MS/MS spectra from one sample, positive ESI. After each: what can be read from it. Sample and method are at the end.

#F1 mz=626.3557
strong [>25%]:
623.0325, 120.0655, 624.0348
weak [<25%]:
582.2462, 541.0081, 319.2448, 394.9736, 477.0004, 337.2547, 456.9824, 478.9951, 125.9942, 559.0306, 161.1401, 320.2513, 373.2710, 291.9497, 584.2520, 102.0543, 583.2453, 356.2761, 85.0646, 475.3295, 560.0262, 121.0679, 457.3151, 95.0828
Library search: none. Formula: undetermined. Low-mass fragments fit 161.1401 C6H17N4O+, 120.0655 C4H10NO3+, 102.0543 C4H8NO2+. tR 5.7 min.

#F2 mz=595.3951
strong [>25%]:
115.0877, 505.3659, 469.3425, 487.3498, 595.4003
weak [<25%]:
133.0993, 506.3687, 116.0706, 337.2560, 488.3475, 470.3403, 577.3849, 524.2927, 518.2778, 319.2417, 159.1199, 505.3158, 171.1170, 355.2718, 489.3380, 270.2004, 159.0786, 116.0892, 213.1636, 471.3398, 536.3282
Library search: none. Tentative formulas, best first: C39H51N2O3+ (score 0.14, explains 87%). Losses from the precursor: H2O to 577.3849. Low-mass fragments fit 116.0706 C5H10NO2+, 115.0877 C5H11N2O+. tR 4.4 min.

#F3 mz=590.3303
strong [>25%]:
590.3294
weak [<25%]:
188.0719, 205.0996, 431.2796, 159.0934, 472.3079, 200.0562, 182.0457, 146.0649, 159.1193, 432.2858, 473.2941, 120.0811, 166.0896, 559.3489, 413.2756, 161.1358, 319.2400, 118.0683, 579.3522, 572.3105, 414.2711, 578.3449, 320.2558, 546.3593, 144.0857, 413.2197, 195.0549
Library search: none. Tentative formulas, best first: C28H52N3O6S2+ (score 0.09, explains 90%). tR 5.3 min.

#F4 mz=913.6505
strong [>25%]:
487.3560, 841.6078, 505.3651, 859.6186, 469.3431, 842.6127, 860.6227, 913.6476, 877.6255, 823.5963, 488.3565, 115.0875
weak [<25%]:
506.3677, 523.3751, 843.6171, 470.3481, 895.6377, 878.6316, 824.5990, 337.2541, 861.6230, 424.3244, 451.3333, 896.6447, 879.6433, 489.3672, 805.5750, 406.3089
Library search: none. Formula: undetermined. Losses from the precursor: H2O to 895.6377, 2 H2O to 877.6255, 3 H2O to 859.6186. Low-mass fragments fit 115.0875 C5H11N2O+. tR 5.4 min.

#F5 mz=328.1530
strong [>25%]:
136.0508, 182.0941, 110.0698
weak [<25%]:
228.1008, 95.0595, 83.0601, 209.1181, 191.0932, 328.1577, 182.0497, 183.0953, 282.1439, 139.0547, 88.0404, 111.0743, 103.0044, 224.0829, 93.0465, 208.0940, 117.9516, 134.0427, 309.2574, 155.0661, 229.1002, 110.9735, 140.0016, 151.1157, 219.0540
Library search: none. Formula: undetermined. Losses from the precursor: C6H10O4 to 182.0941. Low-mass fragments fit 88.0404 C3H6NO2+. tR 4.1 min.

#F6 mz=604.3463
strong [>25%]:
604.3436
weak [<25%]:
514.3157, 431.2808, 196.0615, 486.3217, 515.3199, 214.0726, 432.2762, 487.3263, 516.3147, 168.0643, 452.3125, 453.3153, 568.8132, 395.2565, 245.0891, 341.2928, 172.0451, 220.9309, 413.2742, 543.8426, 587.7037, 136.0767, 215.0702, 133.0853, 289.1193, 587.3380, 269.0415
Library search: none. Tentative formulas, best first: C33H50NO9+ (score 0.10, explains 89%). tR 5.5 min.

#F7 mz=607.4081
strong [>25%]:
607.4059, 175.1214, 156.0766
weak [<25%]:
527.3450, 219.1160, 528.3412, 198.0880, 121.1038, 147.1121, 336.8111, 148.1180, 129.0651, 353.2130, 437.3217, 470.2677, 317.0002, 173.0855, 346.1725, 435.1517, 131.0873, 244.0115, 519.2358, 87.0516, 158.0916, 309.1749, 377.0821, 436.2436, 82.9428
Best ion formula, uncertain: C32H55N4O7+. This scan alone may not settle the call. tR 4.2 min.
Peak assignments: 129.0651 C5H9N2O2+; 131.0873 C10H11+; 147.1121 C6H15N2O2+; 156.0766 C6H10N3O2+; 158.0916 C6H12N3O2+; 198.0880 C8H12N3O3+; 353.2130 C18H29N2O5+; 436.2436 C22H34N3O6+; 437.3217 C21H45N2O7+; 528.3412 C30H46N3O5+; 607.4059 C32H55N4O7+ precursor

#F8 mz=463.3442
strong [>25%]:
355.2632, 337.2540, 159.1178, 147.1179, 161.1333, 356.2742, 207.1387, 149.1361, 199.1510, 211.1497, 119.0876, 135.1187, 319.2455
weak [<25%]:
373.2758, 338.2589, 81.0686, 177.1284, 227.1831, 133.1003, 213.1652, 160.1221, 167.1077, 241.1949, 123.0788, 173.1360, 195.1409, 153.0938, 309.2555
C28H47O5+; most likely C28H46O5 as [M+H]+. No structure assigned. Class: Steroids and steroid derivatives. tR 5.4 min.
Candidates for C28H46O5 [M+H]+, with the chance of each: CCC(CO)OC(=O)CCC(C)C1CCC2C3CC(=O)C4CC(O)CCC4(C)C3CCC12C (in silico): 0.08; CC(O)C(C)OC(=O)CCC(C)C1CCC2C3CC(=O)C4CC(O)CCC4(C)C3CCC12C: 0.05; CCC(O)COC(=O)CCC(C)C1CCC2C3CC(=O)C4CC(O)CCC4(C)C3CCC12C (in silico): 0.04; something else: 0.83
Peak assignments: 81.0686 C6H9+; 119.0876 C9H11+; 133.1003 C10H13+; 135.1187 C10H15+; 147.1179 C11H15+; 159.1178 C12H15+; 161.1333 C12H17+; 167.1077 C10H15O2+; 177.1284 C12H17O+; 195.1409 C12H19O2+; 199.1510 C15H19+; 207.1387 C13H19O2+; 211.1497 C16H19+; 213.1652 C16H21+; 227.1831 C17H23+; 241.1949 C18H25+; 373.2758 C24H37O3+

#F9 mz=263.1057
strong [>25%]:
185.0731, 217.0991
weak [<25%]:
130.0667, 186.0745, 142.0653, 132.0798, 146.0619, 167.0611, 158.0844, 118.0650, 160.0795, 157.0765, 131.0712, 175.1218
[M+H]+ of C13H14N2O4; best candidate, uncertain: 3-(1H-indol-3-yl)-2-(methoxycarbonylamino)propanoic acid, COC(=O)NC(Cc1c[nH]c2ccccc12)C(=O)O. This scan alone may not settle the call. tR 3.6 min.
Candidates for C13H14N2O4 [M+H]+, with the chance of each: 3-(1H-indol-3-yl)-2-(methoxycarbonylamino)propanoic acid, COC(=O)NC(Cc1c[nH]c2ccccc12)C(=O)O: 0.54; something else: 0.46
Peak assignments: 118.0650 C8H8N+; 130.0667 C9H8N+; 132.0798 C9H10N+; 142.0653 C10H8N+; 146.0619 C9H8NO+; 157.0765 C10H9N2+; 167.0611 C11H7N2+; 185.0731 C11H9N2O+; 217.0991 C12H13N2O2+

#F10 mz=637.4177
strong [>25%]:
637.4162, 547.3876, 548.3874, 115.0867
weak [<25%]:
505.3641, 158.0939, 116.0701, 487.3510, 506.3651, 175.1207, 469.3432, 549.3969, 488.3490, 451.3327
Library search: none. Formula: undetermined. Low-mass fragments fit 116.0701 C5H10NO2+, 115.0867 C5H11N2O+. tR 4.6 min.

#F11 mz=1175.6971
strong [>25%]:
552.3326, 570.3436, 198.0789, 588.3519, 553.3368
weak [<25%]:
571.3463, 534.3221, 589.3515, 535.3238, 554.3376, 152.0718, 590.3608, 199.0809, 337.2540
Composition C66H99N2O16+; not identified further. Some main peaks are unassigned, so the spectrum may be mixed. tR 4.4 min.

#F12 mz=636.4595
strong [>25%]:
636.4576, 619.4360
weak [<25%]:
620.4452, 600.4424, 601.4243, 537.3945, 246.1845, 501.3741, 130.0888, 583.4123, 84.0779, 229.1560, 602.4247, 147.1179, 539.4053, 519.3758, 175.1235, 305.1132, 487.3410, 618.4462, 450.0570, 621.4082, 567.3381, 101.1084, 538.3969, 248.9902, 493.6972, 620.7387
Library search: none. Tentative formulas, best first: C33H67NO8P+ (score 0.55, explains 87%); C35H62N3O7+ (score 0.45, explains 92%). Under C33H67NO8P+: fragments: 619.4360 C33H64O8P+, 618.4462 C33H65NO7P+, 602.4247 C32H61NO7P+, 601.4243 C33H62O7P+, 600.4424 C33H63NO6P+, 583.4123 C33H60O6P+, 539.4053 C28H60O7P+, 537.3945 C28H58O7P+, 501.3741 C28H54O5P+, 487.3410 C23H52O8P+, 246.1845 C16H24NO+, 147.1179 C11H15+, 130.0888 C6H12NO2+. Losses from the precursor: NH3 to 619.4360, H2O to 618.4462, H2O + NH3 to 601.4243, 2 H2O to 600.4424. tR 3.6 min.

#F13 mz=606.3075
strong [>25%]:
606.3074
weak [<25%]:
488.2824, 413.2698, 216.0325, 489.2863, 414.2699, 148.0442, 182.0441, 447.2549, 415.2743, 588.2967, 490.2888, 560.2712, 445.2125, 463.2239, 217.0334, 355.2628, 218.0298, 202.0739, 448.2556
Best ion formula, uncertain: C30H49NNaO8S+. tR 5.6 min.
Peak assignments: 148.0442 C5H10NO2S+; 202.0739 C8H12NO5+; 560.2712 C28H43NNaO7S+; 588.2967 C30H47NNaO7S+; 606.3074 C30H49NNaO8S+ precursor

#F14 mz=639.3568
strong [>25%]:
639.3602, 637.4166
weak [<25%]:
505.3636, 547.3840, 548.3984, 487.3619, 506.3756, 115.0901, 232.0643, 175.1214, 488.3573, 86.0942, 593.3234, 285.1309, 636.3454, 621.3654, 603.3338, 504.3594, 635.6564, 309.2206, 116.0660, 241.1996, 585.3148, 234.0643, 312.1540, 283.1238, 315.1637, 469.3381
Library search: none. Formula: undetermined. Losses from the precursor: 2 H2O to 603.3338. tR 4.7 min.

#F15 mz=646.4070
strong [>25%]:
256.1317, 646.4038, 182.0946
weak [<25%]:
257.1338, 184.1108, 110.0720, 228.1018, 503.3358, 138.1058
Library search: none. Tentative formulas, best first: C40H56NO6+ (score 0.21, explains 93%); C35H56N3O8+ (score 0.14, explains 93%). tR 5.4 min.

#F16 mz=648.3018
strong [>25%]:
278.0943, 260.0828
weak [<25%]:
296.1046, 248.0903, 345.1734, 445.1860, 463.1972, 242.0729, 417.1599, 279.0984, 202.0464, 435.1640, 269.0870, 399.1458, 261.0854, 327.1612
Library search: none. Tentative formulas, best first: C33H46NO12+ (score 0.14, explains 100%). tR 3.7 min.

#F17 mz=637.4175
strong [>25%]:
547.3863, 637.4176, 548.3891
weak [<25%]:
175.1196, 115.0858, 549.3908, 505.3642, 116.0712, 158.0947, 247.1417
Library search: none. Formula: undetermined. Low-mass fragments fit 116.0712 C5H10NO2+, 115.0858 C5H11N2O+. tR 4.6 min.

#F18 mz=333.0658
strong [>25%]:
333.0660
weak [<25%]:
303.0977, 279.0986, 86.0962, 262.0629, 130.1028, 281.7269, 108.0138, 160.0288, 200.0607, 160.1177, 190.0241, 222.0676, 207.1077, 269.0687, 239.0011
Best ion formula, uncertain: C12H14N4NaO4S+. This ion alone may not settle the call. tR 3.7 min.

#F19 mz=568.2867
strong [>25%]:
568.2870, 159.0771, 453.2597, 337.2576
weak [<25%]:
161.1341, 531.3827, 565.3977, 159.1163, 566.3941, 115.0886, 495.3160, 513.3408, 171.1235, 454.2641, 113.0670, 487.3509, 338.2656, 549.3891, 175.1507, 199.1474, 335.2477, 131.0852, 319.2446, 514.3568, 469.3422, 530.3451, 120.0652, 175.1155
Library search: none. Formula: undetermined. Low-mass fragments fit 120.0652 C4H10NO3+, 115.0886 C5H11N2O+. tR 4.1 min.

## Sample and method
MS platform: maXis
Study design: Synthetic mixtures of conjugated bile acids were made by coupling bile acids with amino acids and analysed by LC-MS/MS to build reference spectra. These standards support reverse metabolomics searches of public data. There are no biological groups to compare.
Run details: method: maXis Q-ToF LC-MS/MS; material: synthetic conjugated bile acid mixture (bile acids CA, CDCA, DCA, HDCA, UDCA, muricholic acids with amino acids); run type: standard
Dataset: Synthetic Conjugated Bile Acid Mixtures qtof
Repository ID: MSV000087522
